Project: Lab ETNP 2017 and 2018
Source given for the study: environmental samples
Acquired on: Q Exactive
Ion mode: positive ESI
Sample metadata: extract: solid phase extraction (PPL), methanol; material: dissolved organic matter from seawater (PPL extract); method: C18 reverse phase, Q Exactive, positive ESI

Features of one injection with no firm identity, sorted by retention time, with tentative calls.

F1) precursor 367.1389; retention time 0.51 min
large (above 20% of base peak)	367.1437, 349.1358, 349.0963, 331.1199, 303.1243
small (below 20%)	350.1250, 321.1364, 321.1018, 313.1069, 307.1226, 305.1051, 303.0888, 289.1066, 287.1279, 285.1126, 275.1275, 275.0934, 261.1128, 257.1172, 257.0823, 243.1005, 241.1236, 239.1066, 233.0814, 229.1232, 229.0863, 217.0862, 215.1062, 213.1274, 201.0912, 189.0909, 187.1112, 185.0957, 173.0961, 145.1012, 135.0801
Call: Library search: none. No confident formula. Neutral losses: 3 H2O to 313.1069. Fragments with one fitting formula: 145.1012 C11H13+, 135.0801 C9H11O+.

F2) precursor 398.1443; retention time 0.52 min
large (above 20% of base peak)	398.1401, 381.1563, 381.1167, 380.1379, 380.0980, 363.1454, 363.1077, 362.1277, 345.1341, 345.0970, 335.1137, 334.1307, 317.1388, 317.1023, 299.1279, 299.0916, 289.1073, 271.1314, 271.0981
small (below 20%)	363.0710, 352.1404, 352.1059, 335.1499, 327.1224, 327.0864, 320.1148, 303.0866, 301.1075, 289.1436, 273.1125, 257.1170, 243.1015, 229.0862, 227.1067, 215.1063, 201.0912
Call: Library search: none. No confident formula. Neutral losses: NH3 to 381.1167, H2O + NH3 to 363.1077.

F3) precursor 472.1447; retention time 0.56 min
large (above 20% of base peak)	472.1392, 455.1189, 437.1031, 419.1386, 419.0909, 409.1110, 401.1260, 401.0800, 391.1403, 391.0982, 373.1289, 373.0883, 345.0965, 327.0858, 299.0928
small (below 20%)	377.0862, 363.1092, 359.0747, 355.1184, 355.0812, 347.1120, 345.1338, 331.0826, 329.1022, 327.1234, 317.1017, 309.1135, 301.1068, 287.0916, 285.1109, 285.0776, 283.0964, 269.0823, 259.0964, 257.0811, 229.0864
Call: C20H26NO12+; most likely C20H22O12 as [M+NH4]+. No structure assigned.

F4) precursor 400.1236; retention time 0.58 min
large (above 20% of base peak)	383.1354, 383.0913, 382.1126 [C17H20NO9+ loss of H2O], 365.1243, 365.0864 [C17H17O9+ loss of H2O + NH3], 364.1035 [C17H18NO8+ loss of 2 H2O], 347.1134, 347.0758 [C17H15O8+ loss of 2 H2O + NH3], 337.1286, 337.0921 [C16H17O8+ loss of CH5NO2], 336.1096, 329.1024, 319.1178, 319.0814 [C16H15O7+ loss of CH7NO3], 301.1064, 301.0712 [C16H13O6+ loss of CH9NO4], 291.0866 [C15H15O6+ loss of C2H7NO4], 273.1103, 273.0773, 229.0861 [C14H13O3+ loss of C3H9NO7]
small (below 20%)	305.1013 [C16H17O6+ loss of CH5NO4], 291.1224 [C16H19O5+ loss of CH3NO5], 283.0970, 277.0711 [C14H13O6+ loss of C3H9NO4], 275.1271 [C16H19O4+ loss of CH3NO6], 275.0914 [C15H15O5+ loss of C2H7NO5], 259.0965 [C15H15O4+ loss of C2H7NO6], 259.0602 [C14H11O5+ loss of C3H11NO5], 257.0816 [C15H13O4+ loss of C2H9NO6], 255.1014 [C16H15O3+ loss of CH7NO7], 247.0968 [C14H15O4+ loss of C3H7NO6], 231.1028, 227.1062 [C15H15O2+ loss of C2H7NO8], 217.0866 [C13H13O3+ loss of C4H9NO7], 201.0912 [C13H13O2+ loss of C4H9NO8], 187.0750 [C12H11O2+]
Call: Ion formula probably C17H22NO10+.

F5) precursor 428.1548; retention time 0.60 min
large (above 20% of base peak)	411.1343, 393.1209, 375.1074 [C19H19O8+ loss of 2 H2O + NH3], 365.1255, 357.0961 [C19H17O7+ loss of H9NO3], 347.1125 [C18H19O7+ loss of CH7NO3], 329.1023 [C18H17O6+ loss of CH9NO4], 319.1175 [C17H19O6+ loss of C2H7NO4], 301.1063 [C17H17O5+ loss of C2H9NO5], 287.0916 [C16H15O5+ loss of C3H11NO5]
small (below 20%)	428.1609, 410.1526, 410.1092, 375.0690, 365.0859 [C17H17O9+ loss of C2H9NO], 347.1490, 347.0752 [C17H15O8+ loss of C2H11NO2], 346.0939, 329.1370, 329.0658 [C17H13O7+ loss of C2H13NO3], 315.0853 [C17H15O6+ loss of C2H11NO4], 313.1054, 311.0912 [C18H15O5+ loss of CH11NO5], 303.1215, 285.1120 [C17H17O4+ loss of C2H9NO6], 283.0966 [C17H15O4+ loss of C2H11NO6], 275.1297, 273.1118 [C16H17O4+ loss of C3H9NO6], 267.1022 [C17H15O3+ loss of C2H11NO7], 259.0968 [C15H15O4+ loss of C4H11NO6], 257.1171 [C16H17O3+ loss of C3H9NO7], 255.1009 [C16H15O3+ loss of C3H11NO7], 243.1021 [C15H15O3+ loss of C4H11NO7], 241.0863, 239.1060 [C16H15O2+ loss of C3H11NO8], 213.0915 [C14H13O2+]
Call: Ion formula probably C19H26NO10+. This spectrum alone may not be enough to confirm it.

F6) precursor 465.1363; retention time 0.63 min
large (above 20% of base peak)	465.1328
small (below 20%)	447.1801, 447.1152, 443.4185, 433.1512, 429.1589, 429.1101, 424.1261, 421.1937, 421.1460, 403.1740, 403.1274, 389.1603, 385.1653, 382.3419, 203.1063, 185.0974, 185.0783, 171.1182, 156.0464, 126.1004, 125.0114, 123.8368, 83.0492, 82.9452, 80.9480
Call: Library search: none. No confident formula. Neutral losses: HCl to 429.1589, CO2 to 421.1460. Fragments with one fitting formula: 83.0492 C5H7O+.

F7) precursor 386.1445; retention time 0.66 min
large (above 20% of base peak)	369.1546, 369.1177 [C17H21O9+ loss of NH3], 351.1441, 351.1070 [C17H19O8+ loss of H2O + NH3], 333.1333, 333.0966 [C17H17O7+ loss of 2 H2O + NH3], 323.1489, 323.1124 [C16H19O7+ loss of CH5NO2], 315.1228, 305.1383, 305.1020 [C16H17O6+ loss of CH7NO3], 287.1278, 259.1328 [C16H19O3+ loss of CH5NO6]
small (below 20%)	345.1315, 345.0964, 333.1697, 309.1331 [C16H21O6+ loss of CH3NO3], 305.1744, 291.1225 [C16H19O5+ loss of CH5NO4], 287.1635, 287.0919 [C16H15O5+ loss of CH9NO4], 277.1433 [C16H21O4+ loss of CH3NO5], 277.1073 [C15H17O5+ loss of C2H7NO4], 273.1122 [C16H17O4+ loss of CH7NO5], 269.1171, 263.1277 [C15H19O4+ loss of C2H5NO5], 261.1121 [C15H17O4+ loss of C2H7NO5], 259.0970 [C15H15O4+ loss of C2H9NO5], 245.1170 [C15H17O3+ loss of C2H7NO6], 243.1376 [C16H19O2+ loss of CH5NO7], 241.1224 [C16H17O2+ loss of CH7NO7], 231.1371 [C15H19O2+ loss of C2H5NO7], 231.1017 [C14H15O3+ loss of C3H9NO6], 217.1223 [C14H17O2+ loss of C3H7NO7], 215.1071 [C14H15O2+ loss of C3H9NO7], 203.1061 [C13H15O2+ loss of C4H9NO7]
Call: C17H24NO9+; most likely C17H20O9 as [M+NH4]+. No structure assigned.

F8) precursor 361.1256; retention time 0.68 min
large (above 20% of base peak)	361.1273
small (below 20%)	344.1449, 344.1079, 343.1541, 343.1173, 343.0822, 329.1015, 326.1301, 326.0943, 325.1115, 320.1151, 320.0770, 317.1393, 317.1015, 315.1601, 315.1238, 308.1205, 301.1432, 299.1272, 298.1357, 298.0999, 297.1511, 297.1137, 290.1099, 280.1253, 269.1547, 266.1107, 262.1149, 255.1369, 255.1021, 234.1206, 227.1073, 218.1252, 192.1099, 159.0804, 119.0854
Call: Ion formula probably C17H22NaO7+. Another ion of the same compound would help confirm this.

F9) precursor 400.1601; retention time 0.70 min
large (above 20% of base peak)	383.1711, 383.1333 [C18H23O9+ loss of NH3], 365.1601, 365.1226 [C18H21O8+ loss of H2O + NH3], 359.1478, 359.1122, 347.1492, 347.1120 [C18H19O7+ loss of 2 H2O + NH3], 337.1649, 337.1280 [C17H21O7+ loss of CH5NO2], 329.1383, 319.1542, 319.1173 [C17H19O6+ loss of CH7NO3], 305.1383 [C17H21O5+ loss of CH5NO4], 301.1434, 301.1069 [C17H17O5+ loss of CH9NO4], 291.1229 [C16H19O5+ loss of C2H7NO4], 273.1484 [C17H21O3+ loss of CH5NO6], 273.1125 [C16H17O4+ loss of C2H9NO5], 259.1329 [C16H19O3+ loss of C2H7NO6], 259.0968 [C15H15O4+ loss of C3H11NO5]
small (below 20%)	329.1013 [C18H17O6+ loss of H9NO3], 323.1124 [C16H19O7+ loss of C2H7NO2], 305.1018 [C16H17O6+ loss of C2H9NO3], 291.1587 [C17H23O4+ loss of CH3NO5], 287.1279 [C17H19O4+ loss of CH7NO5], 283.1327, 277.1072 [C15H17O5+ loss of C3H9NO4], 255.1382 [C17H19O2+ loss of CH7NO7], 245.1173 [C15H17O3+ loss of C3H9NO6], 231.1015 [C14H15O3+ loss of C4H11NO6], 229.1224 [C15H17O2+ loss of C3H9NO7], 217.1216 [C14H17O2+ loss of C4H9NO7], 215.1064 [C14H15O2+ loss of C4H11NO7], 203.1065 [C13H15O2+ loss of C5H11NO7], 187.1116 [C13H15O+]
Call: C18H26NO9+; most likely C18H22O9 as [M+NH4]+. No structure assigned.

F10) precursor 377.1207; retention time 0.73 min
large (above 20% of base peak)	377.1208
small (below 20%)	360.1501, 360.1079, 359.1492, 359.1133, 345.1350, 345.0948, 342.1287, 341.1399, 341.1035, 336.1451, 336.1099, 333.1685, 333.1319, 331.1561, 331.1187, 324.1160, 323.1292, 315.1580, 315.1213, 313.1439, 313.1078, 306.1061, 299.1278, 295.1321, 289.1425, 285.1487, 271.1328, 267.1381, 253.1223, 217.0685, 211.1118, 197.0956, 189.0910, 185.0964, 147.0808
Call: Ion formula C17H22NaO8+; adduct and structure open. Another ion of the same compound would help confirm this.

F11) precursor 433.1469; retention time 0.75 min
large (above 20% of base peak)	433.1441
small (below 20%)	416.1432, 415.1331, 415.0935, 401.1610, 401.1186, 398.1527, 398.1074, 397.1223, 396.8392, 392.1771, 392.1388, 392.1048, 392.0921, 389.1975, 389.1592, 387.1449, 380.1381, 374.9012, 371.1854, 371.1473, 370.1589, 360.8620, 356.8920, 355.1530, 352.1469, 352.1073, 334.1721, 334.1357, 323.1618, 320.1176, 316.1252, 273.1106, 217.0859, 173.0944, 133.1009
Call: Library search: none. No confident formula. Fragments with one fitting formula: 133.1009 C10H13+.

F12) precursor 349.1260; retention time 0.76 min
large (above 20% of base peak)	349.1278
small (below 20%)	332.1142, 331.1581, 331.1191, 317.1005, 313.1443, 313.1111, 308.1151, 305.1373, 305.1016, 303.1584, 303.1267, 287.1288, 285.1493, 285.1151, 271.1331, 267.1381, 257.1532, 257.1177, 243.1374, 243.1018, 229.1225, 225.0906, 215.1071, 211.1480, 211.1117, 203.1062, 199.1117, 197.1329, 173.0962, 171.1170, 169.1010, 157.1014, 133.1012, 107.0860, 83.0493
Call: Reads as calcium adduct ion (CaC16H25N2O2S+).

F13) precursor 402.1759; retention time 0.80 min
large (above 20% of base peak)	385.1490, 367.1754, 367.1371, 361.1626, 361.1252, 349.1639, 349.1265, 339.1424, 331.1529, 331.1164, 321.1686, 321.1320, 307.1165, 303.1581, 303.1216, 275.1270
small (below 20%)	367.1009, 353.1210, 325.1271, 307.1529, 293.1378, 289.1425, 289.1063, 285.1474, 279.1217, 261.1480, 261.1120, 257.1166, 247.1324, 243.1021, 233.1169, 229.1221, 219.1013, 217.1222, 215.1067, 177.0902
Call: C18H28NO9+; most likely C18H24O9 as [M+NH4]+. No structure assigned.

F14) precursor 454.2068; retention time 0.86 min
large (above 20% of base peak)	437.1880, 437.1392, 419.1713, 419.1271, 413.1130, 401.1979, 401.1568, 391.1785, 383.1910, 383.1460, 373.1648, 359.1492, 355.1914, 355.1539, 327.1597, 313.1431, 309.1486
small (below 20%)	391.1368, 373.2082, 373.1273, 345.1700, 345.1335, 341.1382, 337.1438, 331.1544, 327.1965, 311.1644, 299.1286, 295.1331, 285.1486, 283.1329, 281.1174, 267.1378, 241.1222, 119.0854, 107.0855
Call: C22H32NO9+; most likely C22H28O9 as [M+NH4]+. No structure assigned.

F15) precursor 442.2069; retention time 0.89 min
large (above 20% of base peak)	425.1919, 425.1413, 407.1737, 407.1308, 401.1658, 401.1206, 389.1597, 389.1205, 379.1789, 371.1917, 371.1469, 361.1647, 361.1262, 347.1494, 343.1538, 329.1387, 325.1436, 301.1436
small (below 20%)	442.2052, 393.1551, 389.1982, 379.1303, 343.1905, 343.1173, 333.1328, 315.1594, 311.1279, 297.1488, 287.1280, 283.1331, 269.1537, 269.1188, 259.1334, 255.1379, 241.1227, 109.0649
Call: Ion formula C21H32NO9+; adduct and structure open. This scan alone may not settle the call.

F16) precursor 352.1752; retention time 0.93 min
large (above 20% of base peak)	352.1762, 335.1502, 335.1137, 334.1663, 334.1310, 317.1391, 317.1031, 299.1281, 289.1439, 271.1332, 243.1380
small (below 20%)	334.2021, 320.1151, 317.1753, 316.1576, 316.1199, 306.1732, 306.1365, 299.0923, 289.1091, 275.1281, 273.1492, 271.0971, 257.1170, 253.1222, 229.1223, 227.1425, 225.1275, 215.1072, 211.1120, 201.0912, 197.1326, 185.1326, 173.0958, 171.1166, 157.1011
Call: C18H26NO6+; most likely C18H22O6 as [M+NH4]+. No structure assigned.
